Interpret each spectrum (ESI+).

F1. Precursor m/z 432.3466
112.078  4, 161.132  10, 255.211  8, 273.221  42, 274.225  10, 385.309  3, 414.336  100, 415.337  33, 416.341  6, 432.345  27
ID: The ion is C27H46NO3+. A better scan would help confirm this. Observed at 3.0 min.

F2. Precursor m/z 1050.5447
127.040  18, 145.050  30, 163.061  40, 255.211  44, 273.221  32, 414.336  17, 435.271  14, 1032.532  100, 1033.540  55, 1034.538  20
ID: The ion is C50H84NO22+. Likely class: Steroids and steroid derivatives. Observed at 3.0 min.

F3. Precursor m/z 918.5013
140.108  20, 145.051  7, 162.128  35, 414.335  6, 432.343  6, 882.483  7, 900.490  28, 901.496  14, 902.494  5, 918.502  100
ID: Precursor loses 2 H2O to 882.483. Observed at 3.1 min.

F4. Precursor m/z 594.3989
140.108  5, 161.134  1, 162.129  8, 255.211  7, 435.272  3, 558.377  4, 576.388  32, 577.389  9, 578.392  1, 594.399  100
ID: Ion C33H56NO8+, likely [M+H]+ of C33H55NO8; structure open. Observed at 3.1 min.

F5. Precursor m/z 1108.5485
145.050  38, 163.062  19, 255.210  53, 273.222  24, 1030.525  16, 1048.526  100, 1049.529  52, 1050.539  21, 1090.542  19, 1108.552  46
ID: Precursor loses H2O to 1090.542. Ion formula probably C52H86NO24+. Another ion of the same compound would help confirm this. Observed at 3.2 min.

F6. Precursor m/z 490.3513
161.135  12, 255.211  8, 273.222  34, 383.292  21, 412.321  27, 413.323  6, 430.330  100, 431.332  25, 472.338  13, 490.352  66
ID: The ion is C29H48NO5+. A better scan would help confirm this. Observed at 3.2 min.

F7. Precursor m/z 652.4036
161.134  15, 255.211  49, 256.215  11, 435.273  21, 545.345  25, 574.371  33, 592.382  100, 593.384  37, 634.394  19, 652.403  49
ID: Ion formula probably C35H58NO10+. Observed at 3.2 min.

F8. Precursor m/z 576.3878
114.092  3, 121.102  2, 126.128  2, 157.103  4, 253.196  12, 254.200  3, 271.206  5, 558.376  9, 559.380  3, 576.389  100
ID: Peaks explained: 271.206 C19H27O+, 253.196 C19H25+. [M+H]+ of C33H53NO7; a weak lead is 3beta-{O-glucopyranosyloxy}-22alphaN-spirosol-5-ene, CC1CCC2(NC1)OC1CC3C4CC=C5CC(OC6OC(CO)C(O)C(O)C6O)CCC5(C)C4CCC3(C)C1C2C or something close to it. Likely class: Steroids and steroid derivatives. Observed at 3.4 min.
Candidates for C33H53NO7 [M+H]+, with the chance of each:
  3beta-{O-glucopyranosyloxy}-22alphaN-spirosol-5-ene, CC1CCC2(NC1)OC1CC3C4CC=C5CC(OC6OC(CO)C(O)C(O)C6O)CCC5(C)C4CCC3(C)C1C2C, p=0.55
  none of these, p=0.45

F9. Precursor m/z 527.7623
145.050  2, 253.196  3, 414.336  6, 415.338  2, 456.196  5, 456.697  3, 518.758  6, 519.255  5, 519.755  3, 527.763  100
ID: Not annotated. Observed at 3.4 min.

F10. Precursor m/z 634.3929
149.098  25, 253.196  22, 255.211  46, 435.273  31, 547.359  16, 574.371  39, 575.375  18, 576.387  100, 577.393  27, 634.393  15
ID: The ion is C35H56NO9+. A better scan would help confirm this. Observed at 3.4 min.

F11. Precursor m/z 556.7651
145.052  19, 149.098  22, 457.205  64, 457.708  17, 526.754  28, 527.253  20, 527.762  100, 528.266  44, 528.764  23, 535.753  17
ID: Small ions: 149.098 C10H13O+. Observed at 3.4 min.

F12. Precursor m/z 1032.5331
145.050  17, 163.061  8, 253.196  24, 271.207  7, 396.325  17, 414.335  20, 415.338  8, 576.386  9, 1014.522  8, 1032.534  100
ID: Unassigned. Observed at 3.4 min.

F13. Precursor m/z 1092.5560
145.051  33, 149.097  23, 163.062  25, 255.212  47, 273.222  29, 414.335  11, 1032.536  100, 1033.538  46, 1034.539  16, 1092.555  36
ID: Ion formula probably C52H86NO23+. Observed at 3.4 min.
Candidates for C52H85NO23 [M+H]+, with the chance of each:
  CC(=O)OC1CC(C)CNC12OC1CC3C4CCC5CC(OC6OC(CO)C(OC7OC(CO)C(O)C(OC8OCC(O)C(O)C8O)C7OC7OC(CO)C(O)C(O)C7O)C(O)C6O)CCC5(C)C4CCC3(C)C1C2C, p=0.40
  none of these, p=0.60

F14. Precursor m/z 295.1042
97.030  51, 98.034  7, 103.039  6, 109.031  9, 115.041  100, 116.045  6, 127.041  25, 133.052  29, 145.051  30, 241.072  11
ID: Precursor loses C6H10O5 to 133.052, C6H12O6 to 115.041. Ion C11H19O9+, likely [M+H]+ of C11H18O9; structure open. Observed at 3.5 min.
Candidates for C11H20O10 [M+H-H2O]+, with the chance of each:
  Vicianose, OC1COC(OCC2OC(O)C(O)C(O)C2O)C(O)C1O, p=0.12
  none of these, p=0.88

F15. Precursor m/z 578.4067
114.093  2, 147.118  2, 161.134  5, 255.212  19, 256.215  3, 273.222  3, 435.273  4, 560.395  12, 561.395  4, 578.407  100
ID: Peaks explained: 560.395 C33H54NO6+, 255.212 C19H27+, 161.134 C12H17+. [M+H]+ of C33H55NO7; probably CC1CCC2(NC1)OC1CC3C4CCC5CC(OC6OC(CO)C(O)C(O)C6O)CCC5(C)C4CCC3(C)C1C2C or a near isomer. Likely class: Steroids and steroid derivatives. Observed at 3.5 min.
Candidates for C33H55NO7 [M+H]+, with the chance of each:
  CC1CCC2(NC1)OC1CC3C4CCC5CC(OC6OC(CO)C(O)C(O)C6O)CCC5(C)C4CCC3(C)C1C2C, p=0.71
  none of these, p=0.29

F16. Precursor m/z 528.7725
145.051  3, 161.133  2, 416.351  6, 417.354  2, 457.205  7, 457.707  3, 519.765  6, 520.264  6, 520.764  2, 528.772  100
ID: No confident match or formula. Observed at 3.5 min.

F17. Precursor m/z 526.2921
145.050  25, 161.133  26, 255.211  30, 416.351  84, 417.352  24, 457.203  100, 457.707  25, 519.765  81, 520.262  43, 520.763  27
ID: Unknown. Observed at 3.6 min.

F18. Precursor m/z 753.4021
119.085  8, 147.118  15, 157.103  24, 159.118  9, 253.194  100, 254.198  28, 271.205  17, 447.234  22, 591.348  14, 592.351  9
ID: Small ions: 159.118 C12H15+, 157.103 C12H13+, 147.118 C11H15+. Observed at 3.6 min.

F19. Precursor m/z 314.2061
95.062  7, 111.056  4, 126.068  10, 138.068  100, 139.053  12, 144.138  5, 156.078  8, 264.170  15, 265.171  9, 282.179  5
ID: Small ions: 95.062 C5H7N2+. Ranked ion formulas (unconfirmed): C15H28N3O4+ (score 0.09, explains 79%). Observed at 3.8 min.

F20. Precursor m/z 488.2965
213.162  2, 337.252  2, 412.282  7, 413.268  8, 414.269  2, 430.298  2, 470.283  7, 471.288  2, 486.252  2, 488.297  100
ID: Precursor loses C2H5NO2 to 413.268. Tentatively glycocholic acid, CC(CCC(=O)NCC(=O)O)C1CCC2C3C(O)CC4CC(O)CCC4(C)C3CC(O)C12C (C26H43NO6, [M+Na]+). Observed at 4.1 min.

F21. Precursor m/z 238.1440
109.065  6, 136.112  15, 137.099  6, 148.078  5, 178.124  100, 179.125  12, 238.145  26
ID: Precursor loses C2H4O2 to 178.124. Ion C13H20NO3+, likely [M+H]+ of C13H19NO3; structure open. Observed at 4.3 min.

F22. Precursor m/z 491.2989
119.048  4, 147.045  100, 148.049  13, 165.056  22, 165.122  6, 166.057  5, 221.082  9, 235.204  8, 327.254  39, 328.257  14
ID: Ion C28H43O7+, likely [M+H]+ of C28H42O7; structure open. Observed at 4.9 min.

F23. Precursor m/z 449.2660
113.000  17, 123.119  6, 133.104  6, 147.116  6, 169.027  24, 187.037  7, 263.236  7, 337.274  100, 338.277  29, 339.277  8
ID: Assigned ions: 337.274 C21H37O3+, 169.027 C4H10O5P+, 113.000 CH6O4P+. [M+H]+ of C22H41O7P; a weak lead is CCCCCC=CCC=CCCCCCCCC(=O)OCC(O)COP(=O)(O)OC or something close to it. Likely class: Glycerophospholipids. Observed at 6.1 min.
Candidates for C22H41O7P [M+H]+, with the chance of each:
  CCCCCC=CCC=CCCCCCCCC(=O)OCC(O)COP(=O)(O)OC, p=0.59
  CCCCCC=CCC=CCCCCCCCC(=O)OC(CO)COP(=O)(O)OC (in silico), p=0.04
  none of these, p=0.37

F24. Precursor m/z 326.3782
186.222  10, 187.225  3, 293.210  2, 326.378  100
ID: [M]+ of C22H48N; a weak lead is Didecyl-dimethylammonium, CCCCCCCCCC[N+](C)(C)CCCCCCCCCC or something close to it. Likely class: Organonitrogen compounds. Observed at 6.5 min.
Candidates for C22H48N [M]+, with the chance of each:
  Didecyl-dimethylammonium, CCCCCCCCCC[N+](C)(C)CCCCCCCCCC, p=0.68
  none of these, p=0.32

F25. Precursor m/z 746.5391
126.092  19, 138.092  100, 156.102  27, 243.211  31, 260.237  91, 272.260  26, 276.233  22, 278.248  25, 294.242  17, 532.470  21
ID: Not annotated. Observed at 7.6 min.

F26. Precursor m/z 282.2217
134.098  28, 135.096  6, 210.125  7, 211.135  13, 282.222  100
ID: [M+H]+ of C20H27N; probably DBDPA, CC(C)(C)c1ccc(Nc2ccc(C(C)(C)C)cc2)cc1 or a near isomer. Likely class: Benzene and substituted derivatives. A better scan would help confirm this. Observed at 7.6 min.
Candidates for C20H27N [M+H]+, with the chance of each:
  DBDPA, CC(C)(C)c1ccc(Nc2ccc(C(C)(C)C)cc2)cc1, p=0.47
  N-phenyl-4-(2,4,4-trimethylpentan-2-yl)aniline, CC(C)(C)CC(C)(C)c1ccc(Nc2ccccc2)cc1, p=0.22
  none of these, p=0.31

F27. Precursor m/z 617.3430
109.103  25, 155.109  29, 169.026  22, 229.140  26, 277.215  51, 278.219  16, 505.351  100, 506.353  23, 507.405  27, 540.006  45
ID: Small ions: 155.109 C9H15O2+, 109.103 C8H13+. Observed at 8.0 min.

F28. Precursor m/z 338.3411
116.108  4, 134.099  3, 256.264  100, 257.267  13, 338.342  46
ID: [M+H]+ of C22H43NO; probably N-cyclohexylhexadecanamide, CCCCCCCCCCCCCCCC(=O)NC1CCCCC1 or a near isomer. Observed at 8.4 min.
Candidates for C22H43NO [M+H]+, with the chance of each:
  N-cyclohexylhexadecanamide, CCCCCCCCCCCCCCCC(=O)NC1CCCCC1, p=0.74
  none of these, p=0.26

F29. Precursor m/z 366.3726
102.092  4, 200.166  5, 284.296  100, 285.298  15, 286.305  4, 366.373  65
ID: [M+H]+ of C24H47NO; a weak lead is N-cyclohexyloctadecanamide, CCCCCCCCCCCCCCCCCC(=O)NC1CCCCC1 or something close to it. Observed at 8.9 min.
Candidates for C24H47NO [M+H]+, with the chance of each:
  N-cyclohexyloctadecanamide, CCCCCCCCCCCCCCCCCC(=O)NC1CCCCC1, p=0.66
  none of these, p=0.34

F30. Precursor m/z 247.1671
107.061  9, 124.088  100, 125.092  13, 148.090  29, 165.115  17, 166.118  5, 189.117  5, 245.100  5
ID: Ion formula probably C12H19N6+. Observed at 9.1 min.

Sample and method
Species: Solanum lycopersicum
Mass spectrometer: maXis
Study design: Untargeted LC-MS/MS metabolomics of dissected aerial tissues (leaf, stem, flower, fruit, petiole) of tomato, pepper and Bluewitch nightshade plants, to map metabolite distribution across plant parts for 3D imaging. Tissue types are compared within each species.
Method: maXis QTOF, C18, positive mode
Dataset: 3D Nightshade MaXis
